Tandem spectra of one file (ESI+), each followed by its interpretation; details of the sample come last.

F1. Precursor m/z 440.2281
strong (>30%): 422.147
medium (5-30%): 91.055 [C7H7+] 93.070 [C7H9+] 105.070 [C8H9+] 117.070 [C9H9+] 119.086 [C9H11+] 124.040 126.055 131.086 [C10H11+] 133.101 143.086 [C11H11+] 145.101 157.101 [C12H13+] 285.149 299.128 299.165 [C19H23O3+] 313.144 [C19H21O4+] 317.139 327.160 [C20H23O4+] 331.154 [C19H23O5+] 345.133 [C19H21O6+ (C3H13NO2 lost)] 345.170 [C20H25O5+ (C2H9NO3 lost)] 355.154 [C21H23O5+ (CH11NO3 lost)] 359.186 [C21H27O5+ (CH7NO3 lost)] 363.142 373.166 [C21H25O6+ (CH9NO2 lost)] 377.201 384.173 386.169 387.182 [C22H27O6+ (2 H2O + NH3 lost)] 391.129 391.181 405.151 405.192 [C22H29O7+ (H2O + NH3 lost)] 423.163 423.203 [C22H31O8+ (NH3 lost)]
Result: C22H34NO8+; most likely C22H30O8 as [M+NH4]+. No structure assigned. RT 6.9 min.

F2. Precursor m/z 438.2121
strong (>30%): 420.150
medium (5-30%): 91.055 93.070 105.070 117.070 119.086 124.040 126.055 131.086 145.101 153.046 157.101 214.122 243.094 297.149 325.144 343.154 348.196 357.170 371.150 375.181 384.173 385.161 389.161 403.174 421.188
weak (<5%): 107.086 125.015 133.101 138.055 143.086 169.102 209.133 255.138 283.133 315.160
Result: C22H32NO8+; most likely C22H28O8 as [M+NH4]+. No structure assigned. Much of the strong signal is not assigned to this ion. RT 6.9 min.

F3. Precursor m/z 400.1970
strong (>30%): 203.107 [C13H15O2+] 217.122 [C14H17O2+] 227.107 245.118 259.133 [C16H19O3+] 273.113 [C16H17O4+] 277.144 [C16H21O4+] 287.128 [C17H19O4+] 291.123 [C16H19O5+] 305.138 [C17H21O5+ (C2H9NO3 lost)] 319.154 [C18H23O5+ (CH7NO3 lost)] 323.149 333.133 [C18H21O6+ (CH9NO2 lost)] 337.165 347.148 347.186 351.144 365.159 365.198 383.168
medium (5-30%): 107.086 [C8H11+] 109.065 [C7H9O+] 181.122 [C11H17O2+] 199.112 [C14H15O+] 213.127 [C15H17O+] 229.122 231.103 231.138 [C15H19O2+] 241.122 [C16H17O2+] 263.128 [C15H19O4+] 273.148 291.159 301.144 [C18H21O4+ (CH9NO4 lost)] 302.284 315.123 333.170
Result: C19H30NO8+; most likely C19H26O8 as [M+NH4]+. No structure assigned. RT 6.9 min.

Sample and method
Source given for the study: environmental samples
MS platform: Q Exactive
Extract: solid-phase extraction, PPL cartridge
Setting: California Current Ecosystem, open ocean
Material: seawater dissolved organic matter
Project: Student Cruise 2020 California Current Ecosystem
